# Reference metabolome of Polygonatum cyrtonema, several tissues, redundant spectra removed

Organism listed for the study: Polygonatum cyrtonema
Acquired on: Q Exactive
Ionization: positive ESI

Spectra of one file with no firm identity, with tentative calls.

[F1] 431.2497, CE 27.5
BIG PEAKS: 72.081 [C4H10N+] 86.097 [C5H12N+]
MID-SIZE PEAKS: 55.055 [C4H7+] 70.066 [C4H8N+] 84.045 [C4H6NO+] 102.055 [C4H8NO2+] 155.081 [C7H11N2O2+] 173.092 [C7H13N2O3+] 185.165 [C10H21N2O+] 201.087 [C8H13N2O4+] 213.159 [C11H21N2O2+] 219.134 [C9H19N2O4+] 231.170 [C11H23N2O3+]
SMALL PEAKS: 56.050 69.071 [C5H9+] 84.081 110.060 129.102 132.102 [C6H14NO2+] 143.117 183.076 [C8H11N2O3+] 199.180 201.123 [C9H17N2O3+] 227.175 254.149 [C12H20N3O3+] 282.145 [C13H20N3O4+] 300.155 [C13H22N3O5+]
[M+H]+ of C19H34N4O7; a weak lead is CCC(C)C(N)C(=O)NC(C)C(=O)NC(C(=O)NC(CCC(=O)O)C(=O)O)C(C)C or something close to it.

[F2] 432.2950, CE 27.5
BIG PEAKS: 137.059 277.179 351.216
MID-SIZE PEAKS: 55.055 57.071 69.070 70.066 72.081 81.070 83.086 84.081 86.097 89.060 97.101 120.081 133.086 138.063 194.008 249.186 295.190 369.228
Low-mass fragments fit 133.086 C6H13O3+, 120.081 C8H10N+, 97.101 C7H13+, 89.060 C4H9O2+, 86.097 C5H12N+, 84.081 C5H10N+, 83.086 C6H11+, 81.070 C6H9+, 72.081 C4H10N+, 69.070 C5H9+.

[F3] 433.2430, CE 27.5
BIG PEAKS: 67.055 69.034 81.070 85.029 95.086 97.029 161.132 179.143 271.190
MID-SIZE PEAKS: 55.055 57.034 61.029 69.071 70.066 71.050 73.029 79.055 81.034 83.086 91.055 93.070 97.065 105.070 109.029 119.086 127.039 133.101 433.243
Precursor loses C6H10O5 to 271.190. Low-mass fragments fit 161.132 C12H17+, 133.101 C10H13+, 127.039 C6H7O3+, 119.086 C9H11+, 109.029 C6H5O2+, 105.070 C8H9+, 97.065 C6H9O+, 97.029 C5H5O2+, 95.086 C7H11+, 93.070 C7H9+, 91.055 C7H7+, 85.029 C4H5O2+, 83.086 C6H11+, 81.070 C6H9+, 81.034 C5H5O+, 79.055 C6H7+, 73.029 C3H5O2+.

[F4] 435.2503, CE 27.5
BIG PEAKS: 67.055 [C5H7+] 81.070 [C6H9+] 95.086 [C7H11+] 98.985 [H4O4P+] 337.273 [C21H37O3+]
MID-SIZE PEAKS: 55.055 [C4H7+] 57.034 [C3H5O+] 69.071 [C5H9+] 79.055 [C6H7+] 83.086 [C6H11+] 91.055 [C7H7+] 93.071 [C7H9+] 97.102 [C7H13+] 105.070 [C8H9+] 107.085 [C8H11+] 109.102 [C8H13+] 119.086 [C9H11+] 155.010 [C3H8O5P+] 173.021 [C3H10O6P+] 197.021 [C5H10O6P+] 245.227 [C18H29+] 263.237 [C18H31O+]
SMALL PEAKS: 71.086 [C5H11+] 121.101 [C9H13+] 123.117 [C9H15+] 133.101 [C10H13+] 140.995 [C2H6O5P+] 149.132 [C11H17+]
A weak lead: LPA 18:2, C21H39O7P, [M+H]+.

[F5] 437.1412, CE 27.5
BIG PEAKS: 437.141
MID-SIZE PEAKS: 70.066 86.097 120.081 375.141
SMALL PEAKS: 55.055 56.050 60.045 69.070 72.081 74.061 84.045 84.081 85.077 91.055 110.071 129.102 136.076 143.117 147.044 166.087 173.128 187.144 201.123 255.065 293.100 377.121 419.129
Precursor loses C2H4O2 to 377.121. Low-mass fragments fit 173.128 C8H17N2O2+, 166.087 C9H12NO2+, 136.076 C8H10NO+, 129.102 C6H13N2O+, 120.081 C8H10N+, 110.071 C5H8N3+, 91.055 C7H7+, 86.097 C5H12N+, 85.077 C4H9N2+, 84.081 C5H10N+, 84.045 C4H6NO+, 72.081 C4H10N+, 69.070 C5H9+, 60.045 C2H6NO+, 55.055 C4H7+.

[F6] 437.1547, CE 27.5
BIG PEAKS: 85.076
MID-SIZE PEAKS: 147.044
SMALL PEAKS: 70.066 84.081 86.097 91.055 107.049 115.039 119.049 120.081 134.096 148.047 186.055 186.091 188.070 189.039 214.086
Candidate ion formulas, none certain: C20H25N2O9+, score 0.71. Top candidate: [M+H]+ of C20H24N2O9. If C20H25N2O9+: fragment formulas: 214.086 C13H12NO2+, 147.044 C9H7O2+, 119.049 C8H7O+, 115.039 C5H7O3+, 107.049 C7H7O+, 85.076 C4H9N2+, 70.066 C4H8N+.

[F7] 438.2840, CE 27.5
BIG PEAKS: 149.023 [C8H5O3+] 193.049 [C10H9O4+] 228.232 [C14H30NO+] 237.075 [C12H13O5+] 438.285 [precursor]
MID-SIZE PEAKS: 70.066 [C4H8N+] 88.076 [C4H10NO+] 102.092 [C5H12NO+]
SMALL PEAKS: 55.055 57.071 [C4H9+] 58.066 65.039 [C5H5+] 69.977 72.081 84.081 139.039 272.259
Best ion formula, uncertain: C24H40NO6+.

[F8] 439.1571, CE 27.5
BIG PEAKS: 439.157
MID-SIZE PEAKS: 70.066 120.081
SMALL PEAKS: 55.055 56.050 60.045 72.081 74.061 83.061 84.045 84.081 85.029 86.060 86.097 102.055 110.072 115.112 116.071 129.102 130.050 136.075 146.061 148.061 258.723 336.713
Candidate ion formulas, none certain: C17H23N6O8+, score 0.10. Low-mass fragments fit 148.061 C5H10NO4+, 136.075 C8H10NO+, 130.050 C5H8NO3+, 129.102 C6H13N2O+, 120.081 C8H10N+, 116.071 C5H10NO2+, 115.112 C7H15O+, 110.072 C5H8N3+, 102.055 C4H8NO2+, 86.097 C5H12N+, 86.060 C4H8NO+, 85.029 C4H5O2+, 84.081 C5H10N+, 84.045 C4H6NO+, 83.061 C4H7N2+, 74.061 C3H8NO+, 72.081 C4H10N+, 70.066 C4H8N+.

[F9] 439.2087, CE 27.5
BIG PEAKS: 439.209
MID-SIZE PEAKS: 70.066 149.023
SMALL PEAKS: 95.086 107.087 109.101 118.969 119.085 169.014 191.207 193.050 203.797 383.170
Low-mass fragments fit 119.085 C9H11+, 109.101 C8H13+, 95.086 C7H11+, 70.066 C4H8N+.

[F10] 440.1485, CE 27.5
BIG PEAKS: 70.066 [C4H8N+] 241.097 [C14H13N2O2+] 301.118 [C16H17N2O4+] 422.137 [C19H24N3O6S+]
MID-SIZE PEAKS: 72.081 [C4H10N+] 76.022 [C2H6NS+] 84.081 [C5H10N+] 86.097 [C5H12N+] 100.022 [C4H6NS+] 146.027 [C5H8NO2S+] 213.103 [C13H13N2O+] 235.107 [C12H15N2O3+] 243.113 [C14H15N2O2+] 258.124 [C14H16N3O2+] 259.107 [C14H15N2O3+] 285.123 317.136 [C16H19N3O4+•] 319.129 [C16H19N2O5+] 362.117 [C17H20N3O4S+] 404.127 [C19H22N3O5S+] 405.110 423.122 [C19H23N2O7S+]
SMALL PEAKS: 58.996 [C2H3S+] 129.102 [C6H13N2O+] 136.076 [C8H10NO+] 198.092 [C13H12NO+] 255.113 [C15H15N2O2+] 283.107
Ion C19H26N3O7S+, likely [M+H]+ of C19H25N3O7S; structure open.

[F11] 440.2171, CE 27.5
BIG PEAKS: 243.149 [C15H19N2O+] 271.144 [C16H19N2O2+] 422.207 [C24H28N3O4+]
MID-SIZE PEAKS: 70.066 [C4H8N+] 106.065 [C7H8N+] 120.081 [C8H10N+] 134.060 [C8H8NO+] 228.141 315.133 440.217 [precursor]
SMALL PEAKS: 56.050 61.011 72.081 84.081 [C5H10N+] 86.097 [C5H12N+] 104.053 129.102 146.063 152.070 198.127 [C14H16N+] 214.110 215.154 [C14H19N2+] 226.122 [C15H16NO+] 244.151 253.134 255.112 272.147 423.209
Best ion formula, uncertain: C24H30N3O5+.

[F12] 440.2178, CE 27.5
BIG PEAKS: 243.149 [C15H19N2O+] 271.144 [C16H19N2O2+] 422.207 [C24H28N3O4+]
MID-SIZE PEAKS: 70.066 [C4H8N+] 104.053 106.065 [C7H8N+] 120.081 [C8H10N+] 134.060 [C8H8NO+] 228.140 315.133 [C17H19N2O4+] 440.218 [precursor]
SMALL PEAKS: 56.050 [C3H6N+] 61.011 72.081 84.081 [C5H10N+] 86.097 [C5H12N+] 129.102 138.091 146.064 174.058 198.127 214.110 215.154 [C14H19N2+] 226.123 [C15H16NO+] 244.152 253.133 255.113 272.148
Best ion formula, uncertain: C24H30N3O5+.

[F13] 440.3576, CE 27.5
BIG PEAKS: 57.071 [C4H9+] 71.086 [C5H11+] 85.102 [C6H13+] 89.060 [C4H9O2+] 133.086 [C6H13O3+]
MID-SIZE PEAKS: 59.050 [C3H7O+] 127.148 [C9H19+] 177.112 [C8H17O4+] 185.190 [C12H25O+] 239.149 [C10H23O6+] 283.175 [C12H27O7+] 423.331 [C22H47O7+]
SMALL PEAKS: 55.055 103.076 [C5H11O2+] 173.130 195.123 221.138 [C10H21O5+] 229.216 297.191
[M+NH4]+ of C22H46O7; a weak lead is CCCCCCCCCCOCCOCCOCCOCCOCCOCCO or something close to it. Class: Organooxygen compounds.
Candidates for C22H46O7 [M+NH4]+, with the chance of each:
- CCCCCCCCCCOCCOCCOCCOCCOCCOCCO (0.61)
- CC(C)CCCCCCCOCCOCCOCCOCCOCCOCCO (0.06)
- none of these (0.33)

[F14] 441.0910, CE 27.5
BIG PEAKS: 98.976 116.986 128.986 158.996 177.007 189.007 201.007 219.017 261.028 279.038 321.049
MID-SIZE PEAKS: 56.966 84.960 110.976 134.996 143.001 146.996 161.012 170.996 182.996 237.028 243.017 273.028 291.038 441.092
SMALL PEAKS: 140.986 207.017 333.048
Reads as metal adduct ion.

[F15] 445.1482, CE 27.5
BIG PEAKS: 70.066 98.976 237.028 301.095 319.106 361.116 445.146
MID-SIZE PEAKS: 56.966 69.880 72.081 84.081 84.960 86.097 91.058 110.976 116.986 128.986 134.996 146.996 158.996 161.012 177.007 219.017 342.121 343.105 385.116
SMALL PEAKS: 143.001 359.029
Low-mass fragments fit 86.097 C5H12N+, 84.081 C5H10N+, 72.081 C4H10N+.

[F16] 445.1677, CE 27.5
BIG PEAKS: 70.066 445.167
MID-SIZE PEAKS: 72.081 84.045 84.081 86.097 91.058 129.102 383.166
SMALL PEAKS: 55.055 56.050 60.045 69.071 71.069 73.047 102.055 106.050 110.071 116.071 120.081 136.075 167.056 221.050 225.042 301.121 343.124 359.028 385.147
Low-mass fragments fit 136.075 C8H10NO+, 129.102 C6H13N2O+, 120.081 C8H10N+, 110.071 C5H8N3+, 106.050 C3H8NO3+, 102.055 C4H8NO2+, 86.097 C5H12N+, 84.081 C5H10N+, 84.045 C4H6NO+, 72.081 C4H10N+, 70.066 C4H8N+.

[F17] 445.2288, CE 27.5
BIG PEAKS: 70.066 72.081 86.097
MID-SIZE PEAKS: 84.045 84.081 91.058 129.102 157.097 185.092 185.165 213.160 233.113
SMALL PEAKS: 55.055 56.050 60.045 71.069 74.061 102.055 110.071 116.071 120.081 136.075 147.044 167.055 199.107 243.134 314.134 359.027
Candidate ion formulas, none certain: C19H33N4O8+, score 0.29. Low-mass fragments fit 157.097 C7H13N2O2+, 136.075 C8H10NO+, 129.102 C6H13N2O+, 120.081 C8H10N+, 116.071 C5H10NO2+, 110.071 C5H8N3+, 102.055 C4H8NO2+, 86.097 C5H12N+, 84.081 C5H10N+, 84.045 C4H6NO+, 72.081 C4H10N+, 70.066 C4H8N+.

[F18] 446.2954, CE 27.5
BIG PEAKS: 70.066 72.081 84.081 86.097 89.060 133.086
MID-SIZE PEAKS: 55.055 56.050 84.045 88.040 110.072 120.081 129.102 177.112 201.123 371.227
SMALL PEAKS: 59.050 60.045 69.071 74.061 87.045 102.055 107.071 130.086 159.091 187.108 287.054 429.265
Low-mass fragments fit 133.086 C6H13O3+, 129.102 C6H13N2O+, 120.081 C8H10N+, 110.072 C5H8N3+, 107.071 C4H11O3+, 102.055 C4H8NO2+, 89.060 C4H9O2+, 88.040 C3H6NO2+, 87.045 C4H7O2+, 86.097 C5H12N+, 84.081 C5H10N+, 84.045 C4H6NO+, 72.081 C4H10N+.

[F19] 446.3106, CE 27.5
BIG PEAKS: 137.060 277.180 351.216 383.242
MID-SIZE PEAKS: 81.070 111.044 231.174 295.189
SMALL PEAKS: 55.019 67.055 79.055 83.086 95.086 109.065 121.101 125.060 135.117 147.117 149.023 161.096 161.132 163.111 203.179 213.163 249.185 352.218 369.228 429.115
Candidate ion formulas, none certain: C23H44NO7+, score 0.68. If C23H44NO7+: fragment formulas: 383.242 C21H35O6+, 369.228 C20H33O6+, 351.216 C20H31O5+, 231.174 C16H23O+, 203.179 C15H23+, 149.023 C8H5O3+, 147.117 C11H15+, 137.060 C8H9O2+, 135.117 C10H15+, 111.044 C6H7O2+, 109.065 C7H9O+, 95.086 C7H11+, 81.070 C6H9+, 67.055 C5H7+.
